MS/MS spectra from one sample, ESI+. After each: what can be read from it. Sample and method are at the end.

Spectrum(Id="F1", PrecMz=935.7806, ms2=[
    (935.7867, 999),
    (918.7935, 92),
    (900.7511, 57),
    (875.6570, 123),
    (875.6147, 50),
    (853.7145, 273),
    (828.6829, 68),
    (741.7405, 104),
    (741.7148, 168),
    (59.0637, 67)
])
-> Best ion formula, uncertain: C59H103N2O6+. Another ion of the same compound would help confirm this. Retention 10.2 min.

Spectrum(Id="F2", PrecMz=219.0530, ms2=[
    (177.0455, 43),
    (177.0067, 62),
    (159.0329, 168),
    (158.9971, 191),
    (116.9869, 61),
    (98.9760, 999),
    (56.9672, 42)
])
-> Likely metal adduct ion. Retention 18.1 min.

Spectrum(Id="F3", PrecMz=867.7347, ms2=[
    (867.7394, 999, "C54H100NaO6+ precursor"),
    (807.5816, 15),
    (577.5187, 216),
    (563.5028, 14),
    (551.4999, 139),
    (549.4955, 36),
    (549.4664, 16, "C36H62NaO2+"),
    (59.0630, 63)
])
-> Best ion formula, uncertain: C54H100NaO6+. Retention 10.6 min.

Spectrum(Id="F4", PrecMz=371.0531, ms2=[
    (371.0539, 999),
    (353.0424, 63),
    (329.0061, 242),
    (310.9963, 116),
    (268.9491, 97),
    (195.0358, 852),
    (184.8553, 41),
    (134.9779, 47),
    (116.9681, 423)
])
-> Likely metal adduct ion. Retention 17.8 min.

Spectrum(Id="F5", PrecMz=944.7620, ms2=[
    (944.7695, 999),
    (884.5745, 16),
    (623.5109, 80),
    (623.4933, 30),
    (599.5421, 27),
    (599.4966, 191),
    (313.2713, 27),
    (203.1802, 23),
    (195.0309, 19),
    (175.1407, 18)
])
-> Ion formula C61H102NO6+; adduct and structure open. A better scan would help confirm this. Retention 10.2 min.

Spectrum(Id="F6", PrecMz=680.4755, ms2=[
    (680.4787, 125, "C42H67NO4P+ precursor"),
    (663.4514, 999, "C42H64O4P+ (NH3 lost)"),
    (607.3857, 310),
    (551.3270, 218, "C34H48O4P+"),
    (495.2644, 191, "C30H40O4P+"),
    (439.2003, 40, "C26H32O4P+")
])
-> Likely Tris(2,4-di-tert-butylphenyl)phosphate, CC(C)(C)c1ccc(OP(=O)(Oc2ccc(C(C)(C)C)cc2C(C)(C)C)Oc2ccc(C(C)(C)C)cc2C(C)(C)C)c(C(C)(C)C)c1 or a close isomer (C42H63O4P, [M+NH4]+). Class: Organic phosphoric acids and derivatives. Retention 15.8 min.
Possible structures for C42H63O4P [M+NH4]+ (probability): Tris(2,4-di-tert-butylphenyl)phosphate, CC(C)(C)c1ccc(OP(=O)(Oc2ccc(C(C)(C)C)cc2C(C)(C)C)Oc2ccc(C(C)(C)C)cc2C(C)(C)C)c(C(C)(C)C)c1: 0.36; tris(3,5-ditert-butylphenyl) phosphate, CC(C)(C)c1cc(OP(=O)(Oc2cc(C(C)(C)C)cc(C(C)(C)C)c2)Oc2cc(C(C)(C)C)cc(C(C)(C)C)c2)cc(C(C)(C)C)c1: 0.04; not listed: 0.60

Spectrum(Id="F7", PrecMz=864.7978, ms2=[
    (864.7984, 999, "C54H106NO6+ precursor"),
    (827.8264, 295),
    (754.7410, 125, "C51H96NO2+"),
    (605.5519, 48, "C39H73O4+"),
    (593.5453, 189),
    (591.5307, 204, "C38H71O4+"),
    (579.5400, 104),
    (577.5159, 120, "C37H69O4+"),
    (565.5187, 127, "C36H69O4+"),
    (563.5103, 89)
])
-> Ion formula C54H106NO6+; adduct and structure open. Class: Glycerolipids. Retention 10.8 min.

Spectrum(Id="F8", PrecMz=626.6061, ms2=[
    (609.5797, 999, "C39H77O4+ (NH3 lost)"),
    (591.6153, 153),
    (340.2939, 267),
    (339.2902, 290, "C21H39O3+"),
    (325.3106, 540, "C21H41O2+"),
    (283.2638, 703, "C18H35O2+"),
    (265.2529, 338, "C18H33O+"),
    (238.0852, 162),
    (237.0819, 198),
    (195.0372, 195)
])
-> Tentatively FAHFA 39:0, CCCCCCCCCCCCCCCCCCCCC(=O)OC(CCCCCCCCC)CCCCCCCC(=O)O or a related isomer (C39H76O4, [M+NH4]+). Retention 9.4 min.
Possible structures for C39H76O4 [M+NH4]+ (probability): 3-docosanoyloxyheptadecanoic acid, CCCCCCCCCCCCCCCCCCCCCC(=O)OC(CCCCCCCCCCCCCC)CC(=O)O: 0.15; 3-tetracosanoyloxypentadecanoic acid, CCCCCCCCCCCCCCCCCCCCCCCC(=O)OC(CCCCCCCCCCCC)CC(=O)O: 0.15; FAHFA 39:0, CCCCCCCCCCCCCCCCCCCCC(=O)OC(CCCCCCCCC)CCCCCCCC(=O)O: 0.09; 2-octadecanoyloxypropyl octadecanoate, CCCCCCCCCCCCCCCCCC(=O)OCC(C)OC(=O)CCCCCCCCCCCCCCCCC: 0.06; 5-oxo-5-tetratriacontan-16-yloxypentanoic acid, CCCCCCCCCCCCCCCCCCC(CCCCCCCCCCCCCCC)OC(=O)CCCC(=O)O: 0.04; not listed: 0.51

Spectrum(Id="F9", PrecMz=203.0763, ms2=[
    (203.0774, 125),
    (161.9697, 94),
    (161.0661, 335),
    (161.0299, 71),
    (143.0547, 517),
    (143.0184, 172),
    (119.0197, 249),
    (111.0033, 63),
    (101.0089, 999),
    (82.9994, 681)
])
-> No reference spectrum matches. Formula: undetermined. Mass differences fit C2H2O to 161.0661, C2H4O2 to 143.0547. Retention 18.2 min.

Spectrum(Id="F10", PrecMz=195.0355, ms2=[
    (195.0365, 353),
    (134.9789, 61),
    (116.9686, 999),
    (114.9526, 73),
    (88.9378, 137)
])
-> Likely inorganic or metal-containing ion. Retention 11.7 min.

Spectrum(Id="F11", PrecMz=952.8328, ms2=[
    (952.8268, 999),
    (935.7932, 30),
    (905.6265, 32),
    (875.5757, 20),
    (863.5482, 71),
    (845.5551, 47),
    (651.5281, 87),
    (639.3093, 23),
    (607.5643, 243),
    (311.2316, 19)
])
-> Ion C61H110NO6+, likely [M+NH4]+ of C61H106O6; structure open. Retention 10.9 min.

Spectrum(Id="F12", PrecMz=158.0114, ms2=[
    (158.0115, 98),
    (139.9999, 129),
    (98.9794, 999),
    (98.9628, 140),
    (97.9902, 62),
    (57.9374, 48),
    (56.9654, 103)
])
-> Likely inorganic or metal-containing ion. Retention 11.3 min.

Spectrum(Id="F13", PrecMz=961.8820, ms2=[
    (961.8914, 999, "C60H117N2O6+ precursor"),
    (944.7908, 59),
    (926.8087, 20),
    (853.8442, 219, "C57H109N2O2+"),
    (780.7536, 122),
    (690.6440, 35),
    (688.6336, 24),
    (662.6104, 16, "C42H80NO4+"),
    (661.6056, 17, "C38H81N2O6+"),
    (59.0632, 33)
])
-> Best ion formula, uncertain: C60H117N2O6+. Another ion of the same compound would help confirm this. Retention 11.3 min.

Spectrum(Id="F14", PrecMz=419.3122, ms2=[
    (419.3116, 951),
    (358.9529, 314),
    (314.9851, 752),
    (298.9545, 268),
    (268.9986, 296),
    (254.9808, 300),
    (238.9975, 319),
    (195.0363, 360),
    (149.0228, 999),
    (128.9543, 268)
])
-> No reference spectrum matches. Formula: undetermined. Retention 13.9 min.

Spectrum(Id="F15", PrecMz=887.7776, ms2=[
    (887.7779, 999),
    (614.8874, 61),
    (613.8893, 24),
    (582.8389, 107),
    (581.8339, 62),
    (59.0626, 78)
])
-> Ion formula C55H103N2O6+; adduct and structure open. Another ion of the same compound would help confirm this. Retention 10.2 min.

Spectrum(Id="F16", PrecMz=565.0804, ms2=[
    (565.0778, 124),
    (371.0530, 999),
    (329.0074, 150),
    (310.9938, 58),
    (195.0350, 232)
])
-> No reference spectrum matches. Formula candidates: C16H27N2O16P2+, score 0.18. Retention 11.5 min.

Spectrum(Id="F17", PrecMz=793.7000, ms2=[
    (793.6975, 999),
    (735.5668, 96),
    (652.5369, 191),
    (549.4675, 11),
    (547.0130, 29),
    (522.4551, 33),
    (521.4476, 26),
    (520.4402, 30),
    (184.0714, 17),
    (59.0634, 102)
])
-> Ion formula C48H93N2O6+; adduct and structure open. Another ion of the same compound would help confirm this. Retention 9.8 min.

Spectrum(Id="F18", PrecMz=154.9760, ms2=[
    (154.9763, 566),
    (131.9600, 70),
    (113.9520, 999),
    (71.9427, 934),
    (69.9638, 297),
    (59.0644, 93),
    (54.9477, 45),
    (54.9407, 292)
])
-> Likely inorganic or metal-containing ion. Retention 10.0 min.

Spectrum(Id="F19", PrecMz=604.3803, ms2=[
    (604.3827, 999, "C34H54NO8+ precursor"),
    (587.3642, 38),
    (559.9966, 45),
    (531.2891, 98),
    (519.2402, 36),
    (517.9446, 36),
    (475.2295, 148, "C26H35O8+"),
    (263.1640, 409, "C16H23O3+"),
    (207.1006, 192, "C12H15O3+"),
    (177.1278, 205, "C12H17O+")
])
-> [M+NH4]+ of C34H50O8; best candidate, uncertain: Cc1cc(CCC(=O)OCCOCCOCCOC(=O)CCc2cc(C)c(O)c(C(C)(C)C)c2)cc(C(C)(C)C)c1O. Class: Benzene and substituted derivatives. A better scan would help confirm this. Retention 11.6 min.
Possible structures for C34H50O8 [M+NH4]+ (probability): Cc1cc(CCC(=O)OCCOCCOCCOC(=O)CCc2cc(C)c(O)c(C(C)(C)C)c2)cc(C(C)(C)C)c1O: 0.53; CCCCc1cc(CCC(=O)OCCOCCOCCOC(=O)CCc2cc(C)c(O)c(CCCC)c2)cc(C)c1O: 0.04; not listed: 0.43

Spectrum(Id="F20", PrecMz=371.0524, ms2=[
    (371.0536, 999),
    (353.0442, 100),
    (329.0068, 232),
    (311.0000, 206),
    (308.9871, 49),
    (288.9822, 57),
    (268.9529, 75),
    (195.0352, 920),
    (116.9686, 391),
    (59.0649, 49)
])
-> Likely metal adduct ion. Retention 11.5 min.

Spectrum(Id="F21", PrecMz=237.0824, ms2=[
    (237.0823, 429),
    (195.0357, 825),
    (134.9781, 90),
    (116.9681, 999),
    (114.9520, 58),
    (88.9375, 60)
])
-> Reads as calcium adduct ion (CaC8H21O3S+). Retention 9.8 min.

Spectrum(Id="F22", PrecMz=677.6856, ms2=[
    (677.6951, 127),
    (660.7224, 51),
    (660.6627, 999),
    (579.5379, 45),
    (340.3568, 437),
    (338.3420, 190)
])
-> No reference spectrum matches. Formula candidates: C44H89N2O2+, score 0.81. Assuming C44H89N2O2+: main product ions: 660.6627 C44H86NO2+, 340.3568 C22H46NO+, 338.3420 C22H44NO+. Mass differences fit NH3 to 660.6627. Retention 10.2 min.

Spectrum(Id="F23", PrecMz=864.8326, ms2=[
    (864.8221, 999),
    (847.8018, 96),
    (806.5685, 92),
    (782.5615, 106),
    (621.6127, 44),
    (593.5865, 423, "C39H77O3+"),
    (591.5688, 603, "C39H75O3+"),
    (579.5440, 69),
    (565.5485, 149),
    (563.5390, 78, "C37H71O3+")
])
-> Best ion formula, uncertain: C55H110NO5+. Retention 11.3 min.

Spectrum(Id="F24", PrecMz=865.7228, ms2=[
    (865.7217, 999, "C54H98NaO6+ precursor"),
    (853.7217, 123),
    (848.7032, 18),
    (805.6061, 22),
    (805.5820, 42),
    (597.4828, 41, "C37H66NaO4+"),
    (573.4890, 8, "C37H65O4+"),
    (563.4984, 10, "C34H68NaO4+"),
    (60.0656, 8),
    (59.0632, 53)
])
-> Best ion formula, uncertain: C54H98NaO6+. Retention 10.4 min.

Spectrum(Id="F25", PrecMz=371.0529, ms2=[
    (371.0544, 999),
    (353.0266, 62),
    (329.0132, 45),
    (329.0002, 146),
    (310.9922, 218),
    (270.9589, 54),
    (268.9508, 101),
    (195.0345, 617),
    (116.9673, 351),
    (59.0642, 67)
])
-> Likely metal adduct ion. Retention 10.8 min.

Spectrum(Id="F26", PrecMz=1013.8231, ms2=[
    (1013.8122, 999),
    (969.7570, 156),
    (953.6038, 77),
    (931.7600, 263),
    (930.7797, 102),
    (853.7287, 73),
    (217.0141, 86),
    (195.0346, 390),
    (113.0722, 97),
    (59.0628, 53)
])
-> Best ion formula, uncertain: C65H109N2O6+. Another ion of the same compound would help confirm this. Retention 10.5 min.

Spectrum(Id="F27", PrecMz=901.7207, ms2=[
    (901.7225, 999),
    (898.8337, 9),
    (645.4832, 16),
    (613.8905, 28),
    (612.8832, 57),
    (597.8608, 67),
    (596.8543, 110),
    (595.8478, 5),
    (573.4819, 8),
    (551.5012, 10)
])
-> Ion formula C57H98NaO6+; adduct and structure open. Another ion of the same compound would help confirm this. Retention 10.3 min.

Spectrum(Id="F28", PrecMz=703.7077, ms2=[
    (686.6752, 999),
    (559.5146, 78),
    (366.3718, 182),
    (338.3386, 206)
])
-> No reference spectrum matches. Formula candidates: C51H91+, score 0.21. Retention 10.2 min.

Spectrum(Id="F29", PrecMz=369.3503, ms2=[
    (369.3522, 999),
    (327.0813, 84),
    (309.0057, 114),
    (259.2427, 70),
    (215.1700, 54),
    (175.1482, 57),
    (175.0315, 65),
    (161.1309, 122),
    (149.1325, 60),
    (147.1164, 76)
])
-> Ion formula C27H45+; adduct and structure open. Retention 10.8 min.

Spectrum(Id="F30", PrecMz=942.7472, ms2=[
    (942.7551, 999, "C61H100NO6+ precursor"),
    (882.6079, 21),
    (882.5807, 42),
    (882.5534, 21),
    (860.7804, 42),
    (623.5154, 80, "C45H67O+"),
    (623.4926, 53, "C40H65NO4+•"),
    (623.4667, 18, "C40H63O5+"),
    (597.4874, 277, "C39H65O4+"),
    (597.4679, 52, "C42H61O2+")
])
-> Best ion formula, uncertain: C61H100NO6+. Retention 10.0 min.

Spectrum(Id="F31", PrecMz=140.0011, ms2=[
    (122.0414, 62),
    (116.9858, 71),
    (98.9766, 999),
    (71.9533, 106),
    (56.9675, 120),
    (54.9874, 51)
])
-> Likely inorganic or metal-containing ion. Retention 18.1 min.

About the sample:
Source: Mus musculus
Health: control
Method: positive ion mode
Material: Retina
Genotype: db/m control
Study: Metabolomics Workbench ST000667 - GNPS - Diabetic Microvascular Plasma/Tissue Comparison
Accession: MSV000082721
